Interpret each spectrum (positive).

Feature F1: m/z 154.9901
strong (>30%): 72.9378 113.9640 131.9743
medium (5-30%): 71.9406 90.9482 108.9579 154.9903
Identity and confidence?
Reads as inorganic or metal-containing ion. Observed at 8.9 min.

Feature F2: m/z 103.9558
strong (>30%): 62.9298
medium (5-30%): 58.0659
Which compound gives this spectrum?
Reads as inorganic or metal-containing ion. A better scan would help confirm this. Observed at 9.4 min.

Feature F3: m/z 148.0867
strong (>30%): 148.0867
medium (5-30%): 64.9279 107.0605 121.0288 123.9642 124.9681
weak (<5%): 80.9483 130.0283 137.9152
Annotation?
Best ion formula, uncertain: C8H10N3+. Observed at 8.8 min.

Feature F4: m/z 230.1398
strong (>30%): 230.1403 [precursor]
medium (5-30%): 124.0870 [C6H10N3+] 148.0869 [C8H10N3+] 189.1126
weak (<5%): 105.9484 188.0195 226.0026
Best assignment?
The ion is C12H16N5+. A better scan would help confirm this. Observed at 8.9 min.

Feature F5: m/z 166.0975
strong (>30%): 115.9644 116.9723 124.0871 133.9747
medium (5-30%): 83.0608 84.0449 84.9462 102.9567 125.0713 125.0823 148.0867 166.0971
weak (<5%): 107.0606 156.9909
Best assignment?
The ion is C8H12N3O+. A better scan would help confirm this. Much of the strong signal is not assigned to this ion. Observed at 9.1 min.

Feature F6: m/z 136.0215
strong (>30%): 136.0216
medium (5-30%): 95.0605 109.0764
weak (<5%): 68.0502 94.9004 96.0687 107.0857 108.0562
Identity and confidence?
Best ion formula, uncertain: C7H6NS+. Observed at 8.9 min.

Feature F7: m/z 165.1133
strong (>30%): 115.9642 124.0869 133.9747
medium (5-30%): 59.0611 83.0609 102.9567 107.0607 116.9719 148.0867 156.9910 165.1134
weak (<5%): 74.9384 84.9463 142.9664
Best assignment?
The ion is C8H13N4+. A better scan would help confirm this. Much of the strong signal is not assigned to this ion. Observed at 8.7 min.

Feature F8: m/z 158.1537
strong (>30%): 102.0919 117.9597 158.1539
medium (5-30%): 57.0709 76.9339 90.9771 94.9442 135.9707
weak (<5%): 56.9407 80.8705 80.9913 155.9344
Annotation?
C9H20NO+; most likely C9H19NO as [M+H]+. No structure assigned. Observed at 9.1 min.

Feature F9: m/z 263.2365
strong (>30%): 67.0549 [C5H7+] 81.0705 [C6H9+] 95.0860 [C7H11+] 109.1014 [C8H13+] 133.1012 [C10H13+] 245.2259 [C18H29+] 263.2364 [precursor]
medium (5-30%): 57.0706 [C4H9+] 69.0706 [C5H9+] 123.1171 [C9H15+] 135.1168 [C10H15+] 147.1169 [C11H15+] 161.1324 [C12H17+] 175.1480 [C13H19+]
Annotation?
The ion is C18H31O+. Class: Fatty Acyls. Observed at 8.8 min.

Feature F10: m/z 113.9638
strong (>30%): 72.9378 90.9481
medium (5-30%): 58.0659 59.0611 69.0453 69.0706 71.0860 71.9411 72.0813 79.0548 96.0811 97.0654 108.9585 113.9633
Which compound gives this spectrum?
Likely iron adduct ion: FeC2H4NO+. Observed at 8.8 min.

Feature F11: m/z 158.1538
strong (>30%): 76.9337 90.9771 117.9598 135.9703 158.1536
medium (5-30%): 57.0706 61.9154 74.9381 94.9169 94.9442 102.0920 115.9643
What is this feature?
C9H20NO+; most likely C9H19NO as [M+H]+. No structure assigned. Much of the strong signal is not assigned to this ion. Observed at 8.6 min.

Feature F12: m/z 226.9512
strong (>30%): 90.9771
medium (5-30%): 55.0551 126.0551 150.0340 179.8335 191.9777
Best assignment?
Reads as inorganic or metal-containing ion. Observed at 8.7 min.

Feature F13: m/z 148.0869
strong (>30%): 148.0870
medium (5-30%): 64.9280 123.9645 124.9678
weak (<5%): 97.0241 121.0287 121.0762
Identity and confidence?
Best ion formula, uncertain: C8H10N3+. A better scan would help confirm this. Observed at 9.3 min.

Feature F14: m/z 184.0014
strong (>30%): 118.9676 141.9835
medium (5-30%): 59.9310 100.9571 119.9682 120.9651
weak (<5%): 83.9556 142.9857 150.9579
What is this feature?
Reads as inorganic or metal-containing ion. Observed at 9.1 min.

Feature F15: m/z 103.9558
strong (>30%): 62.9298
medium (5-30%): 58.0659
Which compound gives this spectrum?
Reads as inorganic or metal-containing ion. A better scan would help confirm this. Observed at 8.7 min.

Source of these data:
Species: Rattus norvegicus
Mass spectrometer: Q Exactive
Study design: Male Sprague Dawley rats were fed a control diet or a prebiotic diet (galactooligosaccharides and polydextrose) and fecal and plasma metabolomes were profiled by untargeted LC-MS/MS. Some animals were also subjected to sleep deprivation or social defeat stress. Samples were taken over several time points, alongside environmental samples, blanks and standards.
Extract: methanol-water methanol-water (1:1)
Material: feces
Treatment: prebiotic diet (GOS and polydextrose)
Strain: Sprague Dawley
Latitude and longitude as deposited: 42.06 N, 87.67 W
Method: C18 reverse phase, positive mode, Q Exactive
Time: time point 1
Project: ONR Primary - Stool and Plasma
